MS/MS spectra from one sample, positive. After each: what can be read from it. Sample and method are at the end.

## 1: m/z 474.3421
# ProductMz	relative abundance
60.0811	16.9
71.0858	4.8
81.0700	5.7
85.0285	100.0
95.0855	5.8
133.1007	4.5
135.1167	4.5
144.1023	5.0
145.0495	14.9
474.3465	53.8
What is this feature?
Formula candidates: C25H48NO7+ (score 0.77, explains 84%). Assuming C25H48NO7+: peaks explained: 145.0495 C6H9O4+, 144.1023 C7H14NO2+, 135.1167 C10H15+, 133.1007 C10H13+, 95.0855 C7H11+, 85.0285 C4H5O2+, 81.0700 C6H9+, 71.0858 C5H11+, 60.0811 C3H10N+. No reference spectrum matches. Observed at 248 s.

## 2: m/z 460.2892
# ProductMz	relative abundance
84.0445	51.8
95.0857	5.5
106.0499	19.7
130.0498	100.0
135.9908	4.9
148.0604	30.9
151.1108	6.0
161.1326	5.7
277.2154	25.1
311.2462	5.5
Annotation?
C23H42NO8+; most likely C23H41NO8 as [M+H]+. No structure assigned. Class: Carboxylic acids and derivatives. Estimated probability 0.90. Observed at 238 s.
Annotated peaks: 84.0445: C4H6NO+ | 95.0857: C7H11+ | 106.0499: C3H8NO3+ | 130.0498: C5H8NO3+ | 148.0604: C5H10NO4+ | 151.1108: C10H15O+ | 161.1326: C12H17+ | 277.2154: C18H29O2+

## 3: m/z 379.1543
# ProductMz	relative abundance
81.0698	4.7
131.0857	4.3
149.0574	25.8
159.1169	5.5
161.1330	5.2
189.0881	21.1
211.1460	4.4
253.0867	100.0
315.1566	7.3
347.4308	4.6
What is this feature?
Small ions: 161.1330 C12H17+, 159.1169 C12H15+. Formula: undetermined. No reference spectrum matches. Observed at 300 s.

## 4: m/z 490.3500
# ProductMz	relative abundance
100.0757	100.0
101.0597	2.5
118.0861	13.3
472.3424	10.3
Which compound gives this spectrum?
Formula candidates: C29H48NO5+ (score 0.81, explains 83%). Assuming C29H48NO5+: fragment formulas: 472.3424 C29H46NO4+, 118.0861 C5H12NO2+, 100.0757 C5H10NO+. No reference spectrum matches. Observed at 264 s.

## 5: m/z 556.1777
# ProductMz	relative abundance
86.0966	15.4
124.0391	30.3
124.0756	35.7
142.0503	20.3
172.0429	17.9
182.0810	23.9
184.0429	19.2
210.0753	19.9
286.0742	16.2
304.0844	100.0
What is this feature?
Small ions: 142.0503 C6H8NO3+, 124.0756 C7H10NO+, 124.0391 C6H6NO2+, 86.0966 C5H12N+. Formula candidates: C32H30NO6S+ (score 0.22, explains 93%); C24H34N3O8S2+ (score 0.12, explains 100%). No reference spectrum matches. Observed at 199 s.

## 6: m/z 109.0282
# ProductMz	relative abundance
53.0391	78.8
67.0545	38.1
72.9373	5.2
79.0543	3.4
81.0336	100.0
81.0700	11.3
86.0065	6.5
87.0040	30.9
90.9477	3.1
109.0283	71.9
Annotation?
Tentatively 5-Hydroxymethyl-2-furancarboxaldehyde, O=Cc1ccc(CO)o1 or a related isomer (C6H6O3, [M+H-H2O]+). Estimated probability 0.54. Observed at 329 s.
Annotated peaks: 53.0391: C4H5+ (C2O2 lost) | 81.0336: C5H5O+ (CO lost) | 109.0283: C6H5O2+ (precursor)
Structure candidates, most likely first: 20% 5-Hydroxymethyl-2-furancarboxaldehyde, O=Cc1ccc(CO)o1 as [M+H-H2O]+ | 4% 1,4-benzoquinone, O=C1C=CC(=O)C=C1 as [M+H]+ | 76% none of these

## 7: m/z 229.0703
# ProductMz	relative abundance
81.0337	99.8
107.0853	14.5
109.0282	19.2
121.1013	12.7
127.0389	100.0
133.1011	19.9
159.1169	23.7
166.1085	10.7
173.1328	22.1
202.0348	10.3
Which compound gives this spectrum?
Tentative composition C10H13O6+. Estimated probability 0.83. Observed at 328 s.
Annotated peaks: 81.0337: C5H5O+ | 107.0853: C8H11+ | 109.0282: C6H5O2+ | 127.0389: C6H7O3+
Structure candidates for C10H12O6 [M+H]+, most likely first: 13% [(2S,6R)-6-acetyloxy-5-oxo-2H-pyran-2-yl]methyl acetate, CC(=O)OCC1C=CC(=O)C(OC(C)=O)O1 | 5% CC(=O)OC1=COC(OC(C)=O)C(C)C1=O | 5% (5-acetyloxy-2,5-dimethyl-4-oxofuran-3-yl) acetate, CC(=O)OC1=C(C)OC(C)(OC(C)=O)C1=O | 77% none of these

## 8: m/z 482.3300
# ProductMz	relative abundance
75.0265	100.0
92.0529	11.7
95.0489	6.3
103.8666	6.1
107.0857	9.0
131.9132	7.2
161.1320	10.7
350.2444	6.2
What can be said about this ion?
C27H48NO4S+; most likely C27H47NO4S as [M+H]+. No structure assigned. This scan alone may not settle the call. Estimated probability 0.75. Observed at 292 s.
Annotated peaks: 75.0265: C3H7S+ | 92.0529: C3H10NS+ | 95.0489: C6H7O+ | 107.0857: C8H11+ | 161.1320: C12H17+
Structure candidates for C27H47NO4S [M+H]+, most likely first: 30% CSCCNC(=O)CCC(C)C1CCC2C3C(O)C(O)C4CC(O)CCC4(C)C3CCC12C | 17% CSCCNC(=O)CCC(C)C1CCC2C3C(O)CC4CC(O)CCC4(C)C3CC(O)C12C | 53% none of these

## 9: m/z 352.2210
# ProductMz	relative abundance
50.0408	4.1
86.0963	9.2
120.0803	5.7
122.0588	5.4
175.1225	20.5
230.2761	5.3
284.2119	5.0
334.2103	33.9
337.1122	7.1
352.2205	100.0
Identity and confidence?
[M+Na]+ of C16H31N3O4; best candidate, uncertain: CCCCC(CN(O)C=O)C(=O)NC(C(=O)N(C)C)C(C)(C)C. Estimated probability 0.65. Observed at 195 s.
Annotated peaks: 86.0963: C5H12N+ | 120.0803: C8H10N+ | 175.1225: C11H15N2+ | 334.2103: C16H29N3NaO3+ (H2O lost) | 352.2205: C16H31N3NaO4+ (precursor)

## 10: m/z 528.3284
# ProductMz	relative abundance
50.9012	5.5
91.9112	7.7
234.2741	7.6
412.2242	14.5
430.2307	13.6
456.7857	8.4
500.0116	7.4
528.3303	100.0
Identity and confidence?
Ion formula C29H47NNaO6+; adduct and structure open. Another ion of the same compound would help confirm this. Observed at 263 s.

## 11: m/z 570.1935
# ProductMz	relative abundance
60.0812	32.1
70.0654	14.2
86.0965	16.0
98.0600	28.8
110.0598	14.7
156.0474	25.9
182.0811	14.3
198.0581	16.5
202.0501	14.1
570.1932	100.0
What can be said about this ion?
Formula candidates: C33H32NO6S+ (score 0.54, explains 97%). Assuming C33H32NO6S+: assigned ions: 202.0501 C11H8NO3+, 198.0581 C9H12NO2S+, 182.0811 C9H12NO3+, 156.0474 C7H10NOS+, 110.0598 C6H8NO+, 98.0600 C5H8NO+, 86.0965 C5H12N+, 70.0654 C4H8N+, 60.0812 C3H10N+. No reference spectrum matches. Observed at 199 s.

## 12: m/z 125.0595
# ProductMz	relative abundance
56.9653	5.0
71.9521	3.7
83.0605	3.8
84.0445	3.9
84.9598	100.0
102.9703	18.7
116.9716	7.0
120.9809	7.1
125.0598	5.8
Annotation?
Ion formula C7H9O2+; adduct and structure open. Possibly formed in the source. Some main peaks are unassigned, so the spectrum may be mixed. Observed at 376 s.

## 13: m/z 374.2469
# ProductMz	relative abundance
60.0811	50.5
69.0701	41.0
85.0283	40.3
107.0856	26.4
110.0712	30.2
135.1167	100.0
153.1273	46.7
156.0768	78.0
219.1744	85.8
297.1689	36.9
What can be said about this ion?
Small ions: 156.0768 C6H10N3O2+, 153.1273 C10H17O+, 135.1167 C10H15+, 110.0712 C5H8N3+, 107.0856 C8H11+, 85.0283 C4H5O2+, 69.0701 C5H9+, 60.0811 C3H10N+. Formula candidates: C18H36N3O3S+ (score 0.18, explains 92%). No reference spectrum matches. Observed at 207 s.

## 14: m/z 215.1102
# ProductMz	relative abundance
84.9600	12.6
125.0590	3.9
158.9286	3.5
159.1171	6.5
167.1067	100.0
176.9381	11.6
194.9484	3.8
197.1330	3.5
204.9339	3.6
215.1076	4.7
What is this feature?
Neutral losses: CH4S to 167.1067. Formula: undetermined. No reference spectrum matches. Observed at 273 s.

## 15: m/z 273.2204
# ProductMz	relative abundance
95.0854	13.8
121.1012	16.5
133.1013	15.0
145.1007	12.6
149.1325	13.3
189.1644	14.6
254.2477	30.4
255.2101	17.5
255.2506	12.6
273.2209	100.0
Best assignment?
Ion formula C19H29O+; adduct and structure open. Estimated probability 0.94. Observed at 309 s.
Annotated peaks: 95.0854: C7H11+ | 121.1012: C9H13+ | 133.1013: C10H13+ | 145.1007: C11H13+ | 149.1325: C11H17+ | 189.1644: C14H21+ (C5H8O lost) | 255.2101: C19H27+ (H2O lost) | 273.2209: C19H29O+ (precursor)

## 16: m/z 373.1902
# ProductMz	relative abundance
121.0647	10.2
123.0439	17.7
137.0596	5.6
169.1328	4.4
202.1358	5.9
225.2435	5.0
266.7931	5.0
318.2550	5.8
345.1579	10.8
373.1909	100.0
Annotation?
Tentative composition C24H25N2O2+. Estimated probability 0.59. Observed at 445 s.
Annotated peaks: 121.0647: C8H9O+ | 123.0439: C7H7O2+ | 137.0596: C8H9O2+ | 169.1328: C9H17N2O+ | 202.1358: C14H18O+• | 373.1909: C24H25N2O2+ (precursor)

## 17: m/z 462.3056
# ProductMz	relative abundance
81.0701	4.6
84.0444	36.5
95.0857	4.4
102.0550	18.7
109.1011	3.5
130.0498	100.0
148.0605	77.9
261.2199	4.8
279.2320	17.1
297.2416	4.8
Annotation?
C23H44NO8+; most likely C23H43NO8 as [M+H]+. No structure assigned. Estimated probability 0.80. Observed at 234 s.
Annotated peaks: 81.0701: C6H9+ | 84.0444: C4H6NO+ | 95.0857: C7H11+ | 102.0550: C4H8NO2+ | 130.0498: C5H8NO3+ | 148.0605: C5H10NO4+ | 279.2320: C18H31O2+ | 297.2416: C18H33O3+
Structure candidates for C23H43NO8 [M+H]+, most likely first: 15% O=C(O)CCC(NC(=O)CCCCCCCC(O)C(O)CCCCCCCCO)C(=O)O (in silico) | 85% none of these

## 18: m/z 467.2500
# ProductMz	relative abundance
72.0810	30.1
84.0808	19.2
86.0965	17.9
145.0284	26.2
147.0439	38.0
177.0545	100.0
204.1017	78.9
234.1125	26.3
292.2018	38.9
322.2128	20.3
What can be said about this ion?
C22H35N4O7+; most likely C22H34N4O7 as [M+H]+. No structure assigned. Class: Carboxylic acids and derivatives. This scan alone may not settle the call. Estimated probability 0.80. Observed at 182 s.
Annotated peaks: 72.0810: C4H10N+ | 84.0808: C5H10N+ | 86.0965: C5H12N+ | 145.0284: C9H5O2+ | 147.0439: C9H7O2+ | 177.0545: C10H9O3+ | 204.1017: C12H14NO2+ | 234.1125: C13H16NO3+ | 292.2018: C16H26N3O2+ | 322.2128: C17H28N3O3+

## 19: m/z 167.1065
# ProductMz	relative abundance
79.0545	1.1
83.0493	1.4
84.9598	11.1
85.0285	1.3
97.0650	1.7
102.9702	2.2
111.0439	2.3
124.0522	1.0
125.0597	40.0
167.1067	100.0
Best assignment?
C10H15O2+; most likely C10H14O2 as [M+H]+. No structure assigned. Estimated probability 0.83. Observed at 374 s.
Annotated peaks: 97.0650: C6H9O+ (C4H6O lost) | 111.0439: C6H7O2+ (C4H8 lost) | 125.0597: C7H9O2+ (C3H6 lost) | 167.1067: C10H15O2+ (precursor)

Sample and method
Organism or sample type: Mus musculus
Instrument: Q Exactive
Study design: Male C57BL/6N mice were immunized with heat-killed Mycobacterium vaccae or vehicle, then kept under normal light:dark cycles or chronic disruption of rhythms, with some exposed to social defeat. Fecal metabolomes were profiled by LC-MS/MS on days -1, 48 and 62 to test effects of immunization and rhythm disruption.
This injection: material: feces; treatment: heat-killed Mycobacterium vaccae immunization (vs vehicle); latitude and longitude as deposited: 40.10 N, 107.25 W; time: day -1; strain: C57BL/6N; social defeat: SHC; method: C18 reverse phase, positive mode, Q Exactive; setting: normal light:dark cycle
Data set: ONR Primary - Stool
MassIVE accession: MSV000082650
